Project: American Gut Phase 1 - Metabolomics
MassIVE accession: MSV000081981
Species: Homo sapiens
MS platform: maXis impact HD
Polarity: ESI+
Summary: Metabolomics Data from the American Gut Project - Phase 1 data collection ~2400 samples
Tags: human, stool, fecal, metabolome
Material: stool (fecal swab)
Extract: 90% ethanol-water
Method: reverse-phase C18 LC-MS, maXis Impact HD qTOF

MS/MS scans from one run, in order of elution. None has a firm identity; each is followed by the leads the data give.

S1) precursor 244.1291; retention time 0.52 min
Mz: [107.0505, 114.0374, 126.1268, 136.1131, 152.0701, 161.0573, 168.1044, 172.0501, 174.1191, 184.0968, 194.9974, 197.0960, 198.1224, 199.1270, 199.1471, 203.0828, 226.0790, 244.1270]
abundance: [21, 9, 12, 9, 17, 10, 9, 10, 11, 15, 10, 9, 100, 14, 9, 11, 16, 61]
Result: Mass differences fit CH2O2 to 198.1224. Small ions: 152.0701 C8H10NO2+.

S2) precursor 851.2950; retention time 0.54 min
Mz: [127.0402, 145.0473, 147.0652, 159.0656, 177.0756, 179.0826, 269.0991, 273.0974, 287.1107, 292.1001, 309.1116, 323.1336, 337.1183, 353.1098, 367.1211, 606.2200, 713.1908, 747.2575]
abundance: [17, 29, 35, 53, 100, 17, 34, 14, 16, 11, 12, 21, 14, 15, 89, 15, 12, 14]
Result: Best ion formula, uncertain: C38H52NaO20+. Estimated probability 0.55.
Annotated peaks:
- 145.0473 C4H10NaO4+
- 147.0652 C6H11O4+
- 159.0656 C7H11O4+
- 177.0756 C7H13O5+
- 269.0991 C11H18NaO6+
- 273.0974 C12H17O7+
- 287.1107 C11H20NaO7+
- 309.1116 C19H17O4+
- 323.1336 C13H23O9+
- 337.1183 C22H18NaO2+
- 367.1211 C12H24NaO11+

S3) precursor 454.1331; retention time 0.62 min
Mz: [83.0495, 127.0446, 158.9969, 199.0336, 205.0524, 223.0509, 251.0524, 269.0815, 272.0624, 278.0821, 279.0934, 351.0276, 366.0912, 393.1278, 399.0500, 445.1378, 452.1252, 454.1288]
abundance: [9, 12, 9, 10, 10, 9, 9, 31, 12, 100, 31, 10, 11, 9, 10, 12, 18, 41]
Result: Small ions: 83.0495 C5H7O+.

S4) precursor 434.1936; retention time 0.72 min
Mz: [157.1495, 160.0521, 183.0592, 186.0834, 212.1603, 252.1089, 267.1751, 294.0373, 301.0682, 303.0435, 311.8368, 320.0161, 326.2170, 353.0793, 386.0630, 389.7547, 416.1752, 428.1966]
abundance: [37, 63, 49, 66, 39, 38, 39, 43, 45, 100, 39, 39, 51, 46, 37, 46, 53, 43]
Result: No confident match or formula.

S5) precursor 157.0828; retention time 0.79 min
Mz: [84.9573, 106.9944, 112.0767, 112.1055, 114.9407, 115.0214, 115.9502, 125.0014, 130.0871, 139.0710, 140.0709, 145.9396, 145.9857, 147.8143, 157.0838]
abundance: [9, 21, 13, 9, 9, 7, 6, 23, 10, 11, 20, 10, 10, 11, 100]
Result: Best ion formula, uncertain: C6H14NaO3+. The call may need more than this one scan.

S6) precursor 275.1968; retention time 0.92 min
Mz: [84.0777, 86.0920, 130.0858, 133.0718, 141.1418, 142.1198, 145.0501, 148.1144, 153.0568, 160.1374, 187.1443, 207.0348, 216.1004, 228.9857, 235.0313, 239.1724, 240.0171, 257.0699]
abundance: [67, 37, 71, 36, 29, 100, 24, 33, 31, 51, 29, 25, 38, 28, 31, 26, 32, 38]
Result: Small ions: 130.0858 C6H12NO2+.

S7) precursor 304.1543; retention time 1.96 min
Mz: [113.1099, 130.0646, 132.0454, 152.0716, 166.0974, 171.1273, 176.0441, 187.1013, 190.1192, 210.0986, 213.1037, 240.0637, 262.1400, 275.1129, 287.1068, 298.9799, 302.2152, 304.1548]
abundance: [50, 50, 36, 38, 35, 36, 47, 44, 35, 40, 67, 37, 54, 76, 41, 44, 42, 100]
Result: Ion formula C17H22NO4+; adduct and structure open. A better scan would help confirm this. Some main peaks are unassigned, so the spectrum may be mixed.

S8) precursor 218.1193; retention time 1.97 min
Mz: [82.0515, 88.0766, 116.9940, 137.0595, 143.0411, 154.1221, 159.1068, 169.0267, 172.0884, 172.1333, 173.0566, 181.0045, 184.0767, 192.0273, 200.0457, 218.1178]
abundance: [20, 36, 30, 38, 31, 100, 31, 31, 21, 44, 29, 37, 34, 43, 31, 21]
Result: Small ions: 172.1333 C9H18NO2+, 154.1221 C9H16NO+.

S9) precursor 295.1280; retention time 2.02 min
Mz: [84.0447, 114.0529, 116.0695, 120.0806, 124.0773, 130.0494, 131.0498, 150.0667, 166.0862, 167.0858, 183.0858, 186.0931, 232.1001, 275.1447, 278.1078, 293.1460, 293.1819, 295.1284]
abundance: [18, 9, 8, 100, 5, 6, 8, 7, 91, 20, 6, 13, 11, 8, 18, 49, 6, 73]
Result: [M+H]+ of C14H18N2O5; best candidate, uncertain: Glutamylphenylalanine, NC(CCC(=O)NC(Cc1ccccc1)C(=O)O)C(=O)O. Estimated probability 0.56.
Annotated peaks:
- 84.0447 C4H6NO+
- 116.0695 C5H10NO2+
- 120.0806 C8H10N+
- 130.0494 C5H8NO3+
- 131.0498 C9H7O+
- 166.0862 C9H12NO2+
- 167.0858 C13H11+
- 295.1284 C14H19N2O5+ precursor
Candidates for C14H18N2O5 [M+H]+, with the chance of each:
- Glutamylphenylalanine, NC(CCC(=O)NC(Cc1ccccc1)C(=O)O)C(=O)O 56%
- none of these 44%

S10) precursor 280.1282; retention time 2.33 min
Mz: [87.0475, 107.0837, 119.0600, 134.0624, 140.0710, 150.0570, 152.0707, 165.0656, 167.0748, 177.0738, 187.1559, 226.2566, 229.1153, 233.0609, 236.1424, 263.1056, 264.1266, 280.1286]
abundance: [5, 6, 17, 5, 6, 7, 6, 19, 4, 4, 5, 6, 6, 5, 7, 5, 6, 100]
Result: Best ion formula, uncertain: C13H18N3O4+. A better scan would help confirm this.

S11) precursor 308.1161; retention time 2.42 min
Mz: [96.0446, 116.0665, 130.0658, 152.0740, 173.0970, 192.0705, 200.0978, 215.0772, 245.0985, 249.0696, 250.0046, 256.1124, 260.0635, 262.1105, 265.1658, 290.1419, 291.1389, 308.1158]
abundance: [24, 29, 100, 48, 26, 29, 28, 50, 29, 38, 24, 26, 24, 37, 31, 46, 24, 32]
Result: Mass differences fit CH2O2 to 262.1105. Small ions: 96.0446 C5H6NO+.

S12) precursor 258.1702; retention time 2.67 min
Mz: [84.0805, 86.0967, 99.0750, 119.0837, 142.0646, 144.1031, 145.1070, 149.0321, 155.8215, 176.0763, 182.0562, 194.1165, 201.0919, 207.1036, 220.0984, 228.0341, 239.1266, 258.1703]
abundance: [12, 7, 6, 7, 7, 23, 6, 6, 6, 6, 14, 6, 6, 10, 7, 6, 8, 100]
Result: Small ions: 86.0967 C5H12N+, 84.0805 C5H10N+. Commonly read as 86.0967 (leucine or isoleucine immonium), 84.0805 (lysine or pipecolate immonium), though other structures fit.

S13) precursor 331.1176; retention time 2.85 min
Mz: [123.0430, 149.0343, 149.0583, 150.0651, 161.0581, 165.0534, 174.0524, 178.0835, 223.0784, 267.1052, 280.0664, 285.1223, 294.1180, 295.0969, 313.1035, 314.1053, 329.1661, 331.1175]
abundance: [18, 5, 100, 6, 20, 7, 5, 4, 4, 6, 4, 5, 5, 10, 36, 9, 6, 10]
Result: Ion formula C18H19O6+; adduct and structure open. A better scan would help confirm this.

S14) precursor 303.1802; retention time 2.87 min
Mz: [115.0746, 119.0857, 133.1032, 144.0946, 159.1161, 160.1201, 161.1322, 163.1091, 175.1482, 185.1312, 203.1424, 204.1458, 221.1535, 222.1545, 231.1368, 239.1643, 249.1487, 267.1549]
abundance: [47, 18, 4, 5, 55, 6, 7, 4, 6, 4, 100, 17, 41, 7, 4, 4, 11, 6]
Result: Ion C15H27O6+, likely [M+H]+ of C15H26O6; structure open. Estimated probability 0.73.
Annotated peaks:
- 115.0746 C6H11O2+
- 119.0857 C9H11+
- 159.1161 C12H15+
- 161.1322 C12H17+
- 175.1482 C13H19+
- 203.1424 C14H19O+
- 221.1535 C14H21O2+
- 231.1368 C15H19O2+
- 239.1643 C14H23O3+
- 249.1487 C15H21O3+

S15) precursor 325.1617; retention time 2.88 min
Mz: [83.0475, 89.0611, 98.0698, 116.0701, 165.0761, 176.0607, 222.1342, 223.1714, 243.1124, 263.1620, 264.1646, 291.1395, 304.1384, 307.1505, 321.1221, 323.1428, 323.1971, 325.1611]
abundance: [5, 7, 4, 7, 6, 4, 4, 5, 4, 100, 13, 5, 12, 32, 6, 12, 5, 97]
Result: Best ion formula, uncertain: C15H26NaO6+. Estimated probability 0.55.
Annotated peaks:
- 83.0475 C3H8NaO+
- 165.0761 C6H13O5+
- 263.1620 C14H24NaO3+
- 307.1505 C15H24NaO5+
- 325.1611 C15H26NaO6+ precursor

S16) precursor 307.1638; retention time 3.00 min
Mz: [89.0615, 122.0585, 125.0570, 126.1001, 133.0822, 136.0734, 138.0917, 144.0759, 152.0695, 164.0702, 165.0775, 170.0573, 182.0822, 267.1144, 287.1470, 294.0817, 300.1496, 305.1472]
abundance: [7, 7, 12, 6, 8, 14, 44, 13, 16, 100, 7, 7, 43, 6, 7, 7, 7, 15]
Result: Best ion formula, uncertain: C16H23N2O4+. A better scan would help confirm this. Estimated probability 0.74.
Annotated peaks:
- 138.0917 C8H12NO+
- 152.0695 C8H10NO2+
- 164.0702 C9H10NO2+

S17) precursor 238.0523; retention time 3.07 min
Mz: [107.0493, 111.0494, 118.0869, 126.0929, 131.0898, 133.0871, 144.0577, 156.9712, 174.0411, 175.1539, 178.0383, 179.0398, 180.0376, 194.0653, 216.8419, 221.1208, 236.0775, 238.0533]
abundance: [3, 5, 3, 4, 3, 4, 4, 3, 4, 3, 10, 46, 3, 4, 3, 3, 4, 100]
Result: Ion C11H12NO3S+, likely [M+H]+ of C11H11NO3S; structure open. A better scan would help confirm this. Estimated probability 0.76.
Annotated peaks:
- 107.0493 C7H7O+
- 179.0398 C9H9NOS+•
- 238.0533 C11H12NO3S+ precursor

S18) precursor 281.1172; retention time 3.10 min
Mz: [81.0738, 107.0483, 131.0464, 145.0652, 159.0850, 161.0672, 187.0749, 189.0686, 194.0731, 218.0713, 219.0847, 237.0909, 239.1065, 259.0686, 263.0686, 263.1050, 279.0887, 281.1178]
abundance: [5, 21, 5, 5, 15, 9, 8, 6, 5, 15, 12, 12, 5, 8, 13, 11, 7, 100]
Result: Ion formula C18H17O3+; adduct and structure open.

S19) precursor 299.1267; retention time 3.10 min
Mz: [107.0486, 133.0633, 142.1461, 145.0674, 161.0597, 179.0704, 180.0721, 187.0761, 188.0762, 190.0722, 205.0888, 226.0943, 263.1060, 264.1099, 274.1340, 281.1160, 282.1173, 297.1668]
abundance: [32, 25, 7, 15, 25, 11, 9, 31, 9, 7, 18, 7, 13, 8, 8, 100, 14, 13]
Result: Best ion formula, uncertain: C18H19O4+. Estimated probability 0.70.
Annotated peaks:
- 107.0486 C7H7O+
- 161.0597 C10H9O2+
- 179.0704 C10H11O3+
- 263.1060 C18H15O2+
- 281.1160 C18H17O3+
Candidates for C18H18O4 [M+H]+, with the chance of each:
- Enterolactone, O=C1OCC(Cc2cccc(O)c2)C1Cc1cccc(O)c1 30%
- none of these 70%

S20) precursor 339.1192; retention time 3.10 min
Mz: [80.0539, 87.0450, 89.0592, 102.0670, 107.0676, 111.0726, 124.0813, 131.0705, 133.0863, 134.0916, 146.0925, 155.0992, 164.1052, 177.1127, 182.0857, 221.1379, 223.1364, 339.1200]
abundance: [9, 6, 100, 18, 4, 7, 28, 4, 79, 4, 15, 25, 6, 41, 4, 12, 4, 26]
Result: Small ions: 146.0925 C5H12N3O2+, 133.0863 C6H13O3+, 89.0592 C4H9O2+. Commonly read as 133.0863 (polyethylene glycol unit), 89.0592 (polyethylene glycol unit), though other structures fit.

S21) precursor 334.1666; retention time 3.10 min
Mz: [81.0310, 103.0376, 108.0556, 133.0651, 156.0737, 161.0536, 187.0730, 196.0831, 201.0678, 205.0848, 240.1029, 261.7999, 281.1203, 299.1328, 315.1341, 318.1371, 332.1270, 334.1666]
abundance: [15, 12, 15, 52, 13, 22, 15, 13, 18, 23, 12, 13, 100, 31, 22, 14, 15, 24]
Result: Small ions: 108.0556 C5H6N3+.

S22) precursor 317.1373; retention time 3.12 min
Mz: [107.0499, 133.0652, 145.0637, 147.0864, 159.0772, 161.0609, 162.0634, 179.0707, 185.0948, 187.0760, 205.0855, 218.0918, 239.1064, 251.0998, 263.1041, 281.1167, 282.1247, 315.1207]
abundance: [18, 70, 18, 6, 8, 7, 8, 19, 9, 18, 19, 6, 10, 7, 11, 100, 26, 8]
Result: Best ion formula, uncertain: C18H21O5+. This ion alone may not settle the call. Estimated probability 0.66.
Annotated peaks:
- 107.0499 C7H7O+
- 133.0652 C9H9O+
- 145.0637 C10H9O+
- 179.0707 C10H11O3+
- 185.0948 C13H13O+
- 187.0760 C12H11O2+
- 205.0855 C12H13O3+
- 239.1064 C16H15O2+
- 281.1167 C18H17O3+
- 282.1247 C18H18O3+•

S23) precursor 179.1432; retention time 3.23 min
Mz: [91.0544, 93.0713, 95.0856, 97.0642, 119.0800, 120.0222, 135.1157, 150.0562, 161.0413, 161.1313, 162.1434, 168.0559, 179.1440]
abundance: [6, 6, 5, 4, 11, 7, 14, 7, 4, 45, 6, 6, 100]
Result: Best ion formula, uncertain: C12H19O+. Estimated probability 0.65.
Annotated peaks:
- 91.0544 C7H7+
- 95.0856 C7H11+
- 97.0642 C6H9O+
- 135.1157 C10H15+
- 161.1313 C12H17+
- 179.1440 C12H19O+ precursor
Candidates, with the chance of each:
- Bicyclo[4.3.0]nonan-2-one, 8-isopropylidene-, CC(C)=C1CC2CCCC(=O)C2C1 as [M+H]+ 13%
- 2-cyclohexylidenecyclohexan-1-one, O=C1CCCCC1=C1CCCCC1 as [M+H]+ 12%
- 6-[(E)-hept-4-enyl]oxan-2-one, CCC=CCCCC1CCCC(=O)O1 as [M+H-H2O]+ 4%
- none of these 71%

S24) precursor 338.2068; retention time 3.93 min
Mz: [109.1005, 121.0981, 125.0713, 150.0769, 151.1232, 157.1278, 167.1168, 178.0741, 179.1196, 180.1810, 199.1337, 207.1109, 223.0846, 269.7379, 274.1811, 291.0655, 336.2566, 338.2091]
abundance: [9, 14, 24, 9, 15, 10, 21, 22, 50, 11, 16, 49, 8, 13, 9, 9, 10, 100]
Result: Small ions: 151.1232 C9H15N2+, 150.0769 C6H8N5+, 125.0713 C6H9N2O+, 109.1005 C8H13+.

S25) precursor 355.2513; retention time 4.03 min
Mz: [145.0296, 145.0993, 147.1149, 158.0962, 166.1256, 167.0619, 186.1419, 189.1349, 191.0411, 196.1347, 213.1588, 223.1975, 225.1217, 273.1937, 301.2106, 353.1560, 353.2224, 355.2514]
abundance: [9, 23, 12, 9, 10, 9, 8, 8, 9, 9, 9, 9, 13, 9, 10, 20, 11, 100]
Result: Unknown.
